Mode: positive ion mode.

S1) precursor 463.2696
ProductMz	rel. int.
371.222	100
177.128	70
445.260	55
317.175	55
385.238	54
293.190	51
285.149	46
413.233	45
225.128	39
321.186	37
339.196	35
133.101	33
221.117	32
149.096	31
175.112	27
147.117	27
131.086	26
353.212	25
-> C26H39O7+; most likely C26H38O7 as [M+H]+. No structure assigned. (p = 0.83). RT = 606 s.
Candidates for C26H38O7 [M+H]+, with the chance of each: Atranone N, COC(=O)C1C(C)OC2C(C)=CCC3C(C(C)C)=C(OC)C(=O)OC3(C)CCC(C)C(=O)C21: 42%; COC(=O)C1C(=O)C2(C)OC23OC2(CC3(C)C1C)C(C)CCC1C(C)(C)OC(=O)CCC12C: 9%; Brasilianoid D, C=C1C2(C)CC3C(C)(CCC(=O)OC)C(C(C)(C)O)CCC3(C)C13C(=O)OC(C)C3(O)C2=O: 7%; C=C1C2CCC3C(C4CCOC4)OC(=O)CC13OC1CC(O)C(C)(C)C(CC(=O)OC)C12C: 5%; none of these: 37%
Peak formulas, by exact mass: 445.260 C26H37O6+ (H2O lost); 413.233 C25H33O5+ (CH6O2 lost); 385.238 C24H33O4+ (C2H6O3 lost); 371.222 C23H31O4+ (C3H8O3 lost); 353.212 C23H29O3+; 317.175 C19H25O4+; 285.149 C18H21O3+; 225.128 C16H17O+; 221.117 C13H17O3+; 177.128 C12H17O+; 175.112 C12H15O+; 149.096 C10H13O+; 147.117 C11H15+; 133.101 C10H13+; 131.086 C10H11+

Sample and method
Source given for the study: Ocean Environmental Samples
MS platform: Q Exactive
Method: Q Exactive
Setting: ocean, CCE P2107 cruise
Project: 220420 CCEP2107JA EnvMetabOrbi
